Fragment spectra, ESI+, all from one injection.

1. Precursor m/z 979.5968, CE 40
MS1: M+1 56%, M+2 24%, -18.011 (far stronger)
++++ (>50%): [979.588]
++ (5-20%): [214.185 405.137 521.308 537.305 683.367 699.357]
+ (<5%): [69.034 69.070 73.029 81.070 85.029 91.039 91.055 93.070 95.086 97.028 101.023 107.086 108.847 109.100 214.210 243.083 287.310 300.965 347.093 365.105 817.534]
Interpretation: Small ions: 107.086 C8H11+, 101.023 C4H5O3+, 95.086 C7H11+, 93.070 C7H9+, 91.055 C7H7+, 91.039 C3H7O3+, 85.029 C4H5O2+, 81.070 C6H9+, 73.029 C3H5O2+, 69.070 C5H9+, 69.034 C4H5O+. No confident formula. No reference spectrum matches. Retention time: 672 s.

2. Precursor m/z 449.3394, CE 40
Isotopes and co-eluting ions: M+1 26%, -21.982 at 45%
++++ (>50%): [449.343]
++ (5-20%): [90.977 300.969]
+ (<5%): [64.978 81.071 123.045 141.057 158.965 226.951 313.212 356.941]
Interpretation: Small ions: 123.045 C7H7O2+, 81.071 C6H9+. No confident formula. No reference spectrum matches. Retention time: 672 s.

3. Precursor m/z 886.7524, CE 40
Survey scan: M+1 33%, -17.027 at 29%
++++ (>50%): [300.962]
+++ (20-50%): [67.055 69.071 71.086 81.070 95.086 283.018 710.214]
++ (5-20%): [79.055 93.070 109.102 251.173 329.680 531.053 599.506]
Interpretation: Ion formula probably C55H100NO7+. Another ion of the same compound would help confirm this. Retention time: 673 s.
Annotated peaks: 67.055 C5H7+ | 69.071 C5H9+ | 71.086 C5H11+ | 79.055 C6H7+ | 81.070 C6H9+ | 93.070 C7H9+ | 95.086 C7H11+ | 109.102 C8H13+ | 599.506 C39H67O4+

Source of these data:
Organism: Triticum aestivum
Instrument: Thermo Q Exactive HF-X Orbitrap
Method: positive polarity, C18
Strain: Zhoumai 22
Extract: 80% methanol
Material: grain
Sample: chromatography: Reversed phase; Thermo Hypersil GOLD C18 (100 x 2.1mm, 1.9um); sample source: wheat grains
Data set: Comparative untargeted metabolomics analysis the wheat grains in cultivars zhengmai 7698 and zhoumai 22
Repository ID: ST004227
